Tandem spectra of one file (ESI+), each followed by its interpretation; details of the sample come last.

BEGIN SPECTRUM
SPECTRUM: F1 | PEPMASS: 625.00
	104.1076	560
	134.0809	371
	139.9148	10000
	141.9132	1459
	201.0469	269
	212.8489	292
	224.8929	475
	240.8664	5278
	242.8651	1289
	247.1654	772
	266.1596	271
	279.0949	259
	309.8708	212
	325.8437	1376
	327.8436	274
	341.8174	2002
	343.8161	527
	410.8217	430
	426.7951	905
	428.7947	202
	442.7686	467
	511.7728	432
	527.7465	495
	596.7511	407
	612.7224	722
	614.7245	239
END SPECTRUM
Reads as inorganic or metal-containing ion. Confidence 0.80. RT 0.4 min.

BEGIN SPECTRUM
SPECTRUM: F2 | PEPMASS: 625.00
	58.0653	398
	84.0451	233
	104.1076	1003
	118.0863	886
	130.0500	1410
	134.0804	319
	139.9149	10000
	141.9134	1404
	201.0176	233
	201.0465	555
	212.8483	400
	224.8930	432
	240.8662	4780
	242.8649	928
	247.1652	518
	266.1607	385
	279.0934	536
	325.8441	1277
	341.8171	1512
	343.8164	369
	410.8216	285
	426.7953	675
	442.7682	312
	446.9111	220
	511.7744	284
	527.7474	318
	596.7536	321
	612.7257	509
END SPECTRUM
Reads as inorganic or metal-containing ion. Confidence 0.80. RT 0.4 min.

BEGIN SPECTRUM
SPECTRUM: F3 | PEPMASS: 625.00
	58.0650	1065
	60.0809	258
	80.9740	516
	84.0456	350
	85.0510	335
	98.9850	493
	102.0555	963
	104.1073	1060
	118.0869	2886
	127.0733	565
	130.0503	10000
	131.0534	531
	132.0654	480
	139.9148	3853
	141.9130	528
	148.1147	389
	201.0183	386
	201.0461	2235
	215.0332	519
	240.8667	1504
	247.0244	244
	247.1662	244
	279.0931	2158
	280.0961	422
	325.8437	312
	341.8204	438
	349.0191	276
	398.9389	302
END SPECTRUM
Reads as inorganic or metal-containing ion. A better scan would help confirm this. Confidence 0.78. RT 0.4 min.

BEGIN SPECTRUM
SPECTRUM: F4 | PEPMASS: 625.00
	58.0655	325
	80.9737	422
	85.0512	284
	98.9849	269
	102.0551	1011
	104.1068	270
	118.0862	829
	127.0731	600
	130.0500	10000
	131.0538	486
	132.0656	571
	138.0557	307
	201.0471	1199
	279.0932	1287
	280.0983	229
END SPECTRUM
Reads as inorganic or metal-containing ion. A better scan would help confirm this. Confidence 0.78. RT 0.4 min.

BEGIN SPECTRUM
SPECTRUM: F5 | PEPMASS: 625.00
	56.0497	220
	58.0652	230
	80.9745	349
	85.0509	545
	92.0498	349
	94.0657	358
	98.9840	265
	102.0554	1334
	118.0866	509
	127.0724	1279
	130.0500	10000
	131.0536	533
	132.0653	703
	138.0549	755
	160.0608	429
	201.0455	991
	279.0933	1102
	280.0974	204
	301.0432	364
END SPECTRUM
Reads as inorganic or metal-containing ion. A better scan would help confirm this. Confidence 0.78. RT 0.5 min.

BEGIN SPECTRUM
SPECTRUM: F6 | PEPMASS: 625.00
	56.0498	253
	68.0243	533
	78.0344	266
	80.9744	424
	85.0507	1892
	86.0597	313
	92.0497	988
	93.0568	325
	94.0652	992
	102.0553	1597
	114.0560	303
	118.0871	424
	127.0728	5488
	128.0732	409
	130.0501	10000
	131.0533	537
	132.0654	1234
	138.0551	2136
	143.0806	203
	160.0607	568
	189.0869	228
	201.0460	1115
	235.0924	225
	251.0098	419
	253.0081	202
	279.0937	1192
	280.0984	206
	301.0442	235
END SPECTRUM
Reads as inorganic or metal-containing ion. A better scan would help confirm this. Confidence 0.78. RT 0.5 min.

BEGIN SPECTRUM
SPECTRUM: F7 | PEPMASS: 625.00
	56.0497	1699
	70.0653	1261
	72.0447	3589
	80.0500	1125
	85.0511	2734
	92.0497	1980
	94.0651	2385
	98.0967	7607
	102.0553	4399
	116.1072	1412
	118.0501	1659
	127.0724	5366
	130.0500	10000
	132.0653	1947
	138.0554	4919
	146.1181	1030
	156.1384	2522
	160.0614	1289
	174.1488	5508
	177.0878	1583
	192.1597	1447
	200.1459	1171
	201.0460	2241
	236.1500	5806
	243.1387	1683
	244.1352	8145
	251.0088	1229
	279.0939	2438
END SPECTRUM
Reads as inorganic or metal-containing ion. A better scan would help confirm this. Confidence 0.78. RT 0.5 min.

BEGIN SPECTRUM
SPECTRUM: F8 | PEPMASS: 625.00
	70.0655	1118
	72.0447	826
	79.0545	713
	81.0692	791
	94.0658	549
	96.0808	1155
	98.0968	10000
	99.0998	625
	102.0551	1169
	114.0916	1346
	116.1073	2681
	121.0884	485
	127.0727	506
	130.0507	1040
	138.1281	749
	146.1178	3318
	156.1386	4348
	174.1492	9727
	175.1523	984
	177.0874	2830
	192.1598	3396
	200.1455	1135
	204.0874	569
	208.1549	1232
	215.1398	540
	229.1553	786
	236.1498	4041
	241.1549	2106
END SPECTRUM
Reads as inorganic or metal-containing ion. A better scan would help confirm this. Confidence 0.78. RT 0.5 min.

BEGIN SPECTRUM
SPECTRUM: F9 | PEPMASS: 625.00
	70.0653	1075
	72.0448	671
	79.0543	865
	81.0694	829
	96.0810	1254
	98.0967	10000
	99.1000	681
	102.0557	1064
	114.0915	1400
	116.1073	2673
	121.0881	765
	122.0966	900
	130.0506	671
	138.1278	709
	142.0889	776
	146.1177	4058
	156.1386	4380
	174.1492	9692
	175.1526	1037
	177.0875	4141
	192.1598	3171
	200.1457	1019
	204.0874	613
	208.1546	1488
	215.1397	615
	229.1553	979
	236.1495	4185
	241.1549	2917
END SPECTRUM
Reads as inorganic or metal-containing ion. A better scan would help confirm this. Confidence 0.78. RT 0.5 min.

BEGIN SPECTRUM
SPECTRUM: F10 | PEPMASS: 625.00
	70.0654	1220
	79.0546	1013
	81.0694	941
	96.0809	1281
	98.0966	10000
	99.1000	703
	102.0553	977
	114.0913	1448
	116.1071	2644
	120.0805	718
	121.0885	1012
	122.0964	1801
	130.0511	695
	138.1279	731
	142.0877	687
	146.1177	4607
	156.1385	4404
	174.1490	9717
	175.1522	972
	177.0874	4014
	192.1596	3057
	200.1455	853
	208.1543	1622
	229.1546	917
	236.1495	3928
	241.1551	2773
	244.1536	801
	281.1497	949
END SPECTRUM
Reads as inorganic or metal-containing ion. A better scan would help confirm this. Confidence 0.78. RT 0.5 min.

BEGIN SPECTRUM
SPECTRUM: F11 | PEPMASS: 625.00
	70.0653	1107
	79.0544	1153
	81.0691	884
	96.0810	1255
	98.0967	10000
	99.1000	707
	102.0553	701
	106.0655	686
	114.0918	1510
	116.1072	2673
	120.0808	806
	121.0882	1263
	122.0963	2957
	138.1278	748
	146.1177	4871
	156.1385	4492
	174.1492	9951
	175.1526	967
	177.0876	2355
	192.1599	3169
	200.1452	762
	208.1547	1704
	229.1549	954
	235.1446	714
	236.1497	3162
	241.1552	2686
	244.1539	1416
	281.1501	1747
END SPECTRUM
Reads as inorganic or metal-containing ion. A better scan would help confirm this. Confidence 0.78. RT 0.5 min.

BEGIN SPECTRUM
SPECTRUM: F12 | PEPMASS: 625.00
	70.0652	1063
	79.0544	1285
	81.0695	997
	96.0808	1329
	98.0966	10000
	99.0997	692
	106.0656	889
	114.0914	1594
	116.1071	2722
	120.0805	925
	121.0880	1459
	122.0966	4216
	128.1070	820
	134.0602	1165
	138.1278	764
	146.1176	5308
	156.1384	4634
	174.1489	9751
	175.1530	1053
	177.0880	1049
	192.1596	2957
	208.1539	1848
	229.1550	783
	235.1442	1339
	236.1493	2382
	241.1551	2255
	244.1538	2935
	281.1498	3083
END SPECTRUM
Reads as inorganic or metal-containing ion. A better scan would help confirm this. Confidence 0.78. RT 0.5 min.

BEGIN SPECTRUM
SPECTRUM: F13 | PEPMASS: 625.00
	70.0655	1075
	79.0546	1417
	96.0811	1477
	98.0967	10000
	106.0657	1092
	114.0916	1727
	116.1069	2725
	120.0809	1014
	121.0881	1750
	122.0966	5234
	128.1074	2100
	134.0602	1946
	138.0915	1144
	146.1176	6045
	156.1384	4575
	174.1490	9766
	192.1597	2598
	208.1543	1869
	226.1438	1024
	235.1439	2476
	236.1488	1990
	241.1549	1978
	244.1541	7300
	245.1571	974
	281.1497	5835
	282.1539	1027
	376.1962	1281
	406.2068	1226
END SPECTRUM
Reads as inorganic or metal-containing ion. A better scan would help confirm this. Confidence 0.78. RT 0.5 min.

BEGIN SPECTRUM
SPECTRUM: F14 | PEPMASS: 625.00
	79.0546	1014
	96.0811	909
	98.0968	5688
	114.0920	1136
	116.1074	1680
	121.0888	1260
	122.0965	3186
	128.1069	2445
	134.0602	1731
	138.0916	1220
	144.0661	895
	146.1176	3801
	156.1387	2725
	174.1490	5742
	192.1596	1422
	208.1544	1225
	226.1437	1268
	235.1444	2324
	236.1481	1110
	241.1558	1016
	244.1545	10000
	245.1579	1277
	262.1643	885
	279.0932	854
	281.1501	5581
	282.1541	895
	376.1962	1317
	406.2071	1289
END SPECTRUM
Reads as inorganic or metal-containing ion. A better scan would help confirm this. Confidence 0.78. RT 0.5 min.

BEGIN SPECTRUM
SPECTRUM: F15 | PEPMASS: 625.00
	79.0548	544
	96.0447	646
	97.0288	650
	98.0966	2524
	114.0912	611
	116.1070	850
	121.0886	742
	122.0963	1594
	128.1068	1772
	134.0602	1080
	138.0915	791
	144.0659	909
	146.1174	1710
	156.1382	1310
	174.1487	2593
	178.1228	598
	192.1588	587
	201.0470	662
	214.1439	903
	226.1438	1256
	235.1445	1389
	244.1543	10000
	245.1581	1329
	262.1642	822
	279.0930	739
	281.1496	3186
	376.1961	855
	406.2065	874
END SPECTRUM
Reads as inorganic or metal-containing ion. A better scan would help confirm this. Confidence 0.78. RT 0.5 min.

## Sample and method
Source given for the study: cover crops
Method: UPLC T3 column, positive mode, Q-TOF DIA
Setting: hydroponic
Material: root exudate
Data set: CoverCrop RootExudates LCMS/MS DIA
Accession: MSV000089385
